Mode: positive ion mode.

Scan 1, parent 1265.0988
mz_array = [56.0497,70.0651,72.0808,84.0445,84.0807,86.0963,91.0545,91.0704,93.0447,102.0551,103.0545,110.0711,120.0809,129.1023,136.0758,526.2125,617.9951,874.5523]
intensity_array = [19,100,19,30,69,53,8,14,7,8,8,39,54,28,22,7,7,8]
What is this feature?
Small ions: 136.0758 C8H10NO+, 110.0711 C5H8N3+, 103.0545 C8H7+, 102.0551 C4H8NO2+, 93.0447 C5H5N2+, 91.0545 C7H7+, 86.0963 C5H12N+, 84.0807 C5H10N+, 84.0445 C4H6NO+, 72.0808 C4H10N+, 70.0651 C4H8N+, 56.0497 C3H6N+. Commonly read as 136.0758 (tyrosine immonium), 110.0711 (histidine immonium), 86.0963 (leucine or isoleucine immonium), though other structures fit. Retention 291 s.

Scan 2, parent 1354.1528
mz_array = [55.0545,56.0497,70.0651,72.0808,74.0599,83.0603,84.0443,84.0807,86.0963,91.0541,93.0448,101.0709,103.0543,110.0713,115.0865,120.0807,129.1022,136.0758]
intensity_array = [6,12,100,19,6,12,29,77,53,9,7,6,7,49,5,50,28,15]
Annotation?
Small ions: 136.0758 C8H10NO+, 115.0865 C5H11N2O+, 110.0713 C5H8N3+, 103.0543 C8H7+, 101.0709 C4H9N2O+, 93.0448 C5H5N2+, 91.0541 C7H7+, 86.0963 C5H12N+, 84.0807 C5H10N+, 84.0443 C4H6NO+, 83.0603 C4H7N2+, 74.0599 C3H8NO+, 72.0808 C4H10N+, 70.0651 C4H8N+, 56.0497 C3H6N+, 55.0545 C4H7+. Commonly read as 110.0713 (histidine immonium), 86.0963 (leucine or isoleucine immonium), 84.0807 (lysine or pipecolate immonium), though other structures fit. Retention 290 s.

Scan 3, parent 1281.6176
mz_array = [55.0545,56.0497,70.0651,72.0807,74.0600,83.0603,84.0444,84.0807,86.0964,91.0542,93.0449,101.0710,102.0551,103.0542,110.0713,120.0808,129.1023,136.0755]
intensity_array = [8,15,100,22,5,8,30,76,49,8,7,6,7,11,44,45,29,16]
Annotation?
Small ions: 136.0755 C8H10NO+, 110.0713 C5H8N3+, 103.0542 C8H7+, 102.0551 C4H8NO2+, 101.0710 C4H9N2O+, 93.0449 C5H5N2+, 91.0542 C7H7+, 86.0964 C5H12N+, 84.0807 C5H10N+, 84.0444 C4H6NO+, 83.0603 C4H7N2+, 74.0600 C3H8NO+, 72.0807 C4H10N+, 70.0651 C4H8N+, 56.0497 C3H6N+, 55.0545 C4H7+. Commonly read as 136.0755 (tyrosine immonium), 110.0713 (histidine immonium), 86.0964 (leucine or isoleucine immonium), though other structures fit. Retention 290 s.

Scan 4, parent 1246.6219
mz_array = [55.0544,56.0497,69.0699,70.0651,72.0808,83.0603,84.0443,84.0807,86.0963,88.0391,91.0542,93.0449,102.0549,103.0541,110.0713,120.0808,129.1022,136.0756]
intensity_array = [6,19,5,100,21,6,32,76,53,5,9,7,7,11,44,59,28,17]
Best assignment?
Small ions: 136.0756 C8H10NO+, 110.0713 C5H8N3+, 103.0541 C8H7+, 102.0549 C4H8NO2+, 93.0449 C5H5N2+, 91.0542 C7H7+, 88.0391 C3H6NO2+, 86.0963 C5H12N+, 84.0807 C5H10N+, 84.0443 C4H6NO+, 83.0603 C4H7N2+, 72.0808 C4H10N+, 70.0651 C4H8N+, 56.0497 C3H6N+, 55.0544 C4H7+. Commonly read as 136.0756 (tyrosine immonium), 110.0713 (histidine immonium), 86.0963 (leucine or isoleucine immonium), though other structures fit. Retention 292 s.

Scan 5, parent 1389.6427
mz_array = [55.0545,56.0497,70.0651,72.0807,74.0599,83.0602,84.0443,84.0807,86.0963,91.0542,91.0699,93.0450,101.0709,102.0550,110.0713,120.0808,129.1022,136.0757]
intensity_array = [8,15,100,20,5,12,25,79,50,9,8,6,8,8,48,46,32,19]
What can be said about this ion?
Small ions: 136.0757 C8H10NO+, 110.0713 C5H8N3+, 102.0550 C4H8NO2+, 101.0709 C4H9N2O+, 93.0450 C5H5N2+, 91.0542 C7H7+, 86.0963 C5H12N+, 84.0807 C5H10N+, 84.0443 C4H6NO+, 83.0602 C4H7N2+, 74.0599 C3H8NO+, 72.0807 C4H10N+, 70.0651 C4H8N+, 56.0497 C3H6N+, 55.0545 C4H7+. Commonly read as 136.0757 (tyrosine immonium), 110.0713 (histidine immonium), 86.0963 (leucine or isoleucine immonium), though other structures fit. Retention 291 s.

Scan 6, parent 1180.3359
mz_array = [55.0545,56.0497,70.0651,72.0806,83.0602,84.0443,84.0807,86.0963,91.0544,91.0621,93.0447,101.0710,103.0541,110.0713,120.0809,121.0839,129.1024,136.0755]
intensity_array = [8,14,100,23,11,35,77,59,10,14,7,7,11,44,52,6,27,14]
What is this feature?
Small ions: 136.0755 C8H10NO+, 110.0713 C5H8N3+, 103.0541 C8H7+, 101.0710 C4H9N2O+, 93.0447 C5H5N2+, 91.0544 C7H7+, 86.0963 C5H12N+, 84.0807 C5H10N+, 84.0443 C4H6NO+, 83.0602 C4H7N2+, 72.0806 C4H10N+, 70.0651 C4H8N+, 56.0497 C3H6N+, 55.0545 C4H7+. Commonly read as 110.0713 (histidine immonium), 86.0963 (leucine or isoleucine immonium), 84.0807 (lysine or pipecolate immonium), though other structures fit. Retention 291 s.

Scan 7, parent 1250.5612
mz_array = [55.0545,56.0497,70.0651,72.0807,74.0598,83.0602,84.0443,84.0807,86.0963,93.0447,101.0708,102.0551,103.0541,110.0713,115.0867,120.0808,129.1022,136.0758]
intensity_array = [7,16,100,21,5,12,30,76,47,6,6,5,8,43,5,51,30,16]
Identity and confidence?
Small ions: 136.0758 C8H10NO+, 115.0867 C5H11N2O+, 110.0713 C5H8N3+, 103.0541 C8H7+, 102.0551 C4H8NO2+, 101.0708 C4H9N2O+, 93.0447 C5H5N2+, 86.0963 C5H12N+, 84.0807 C5H10N+, 84.0443 C4H6NO+, 83.0602 C4H7N2+, 72.0807 C4H10N+, 70.0651 C4H8N+, 56.0497 C3H6N+, 55.0545 C4H7+. Commonly read as 136.0758 (tyrosine immonium), 110.0713 (histidine immonium), 86.0963 (leucine or isoleucine immonium), though other structures fit. Retention 290 s.

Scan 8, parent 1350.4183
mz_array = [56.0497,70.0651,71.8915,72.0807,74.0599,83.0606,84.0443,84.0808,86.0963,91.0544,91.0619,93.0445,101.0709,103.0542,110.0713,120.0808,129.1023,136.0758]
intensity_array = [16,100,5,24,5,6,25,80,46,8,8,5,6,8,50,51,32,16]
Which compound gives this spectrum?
Small ions: 136.0758 C8H10NO+, 110.0713 C5H8N3+, 103.0542 C8H7+, 101.0709 C4H9N2O+, 91.0544 C7H7+, 86.0963 C5H12N+, 84.0808 C5H10N+, 84.0443 C4H6NO+, 83.0606 C4H7N2+, 74.0599 C3H8NO+, 72.0807 C4H10N+, 70.0651 C4H8N+, 56.0497 C3H6N+. Commonly read as 136.0758 (tyrosine immonium), 110.0713 (histidine immonium), 86.0963 (leucine or isoleucine immonium), though other structures fit. Retention 290 s.

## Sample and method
Organism: Mus musculus
Acquired on: Q Exactive
Material: liver
Extract: 70% methanol
Dataset: BAAT knockout mouse metabolome
Tags: Mouse, bile acid, BAAT
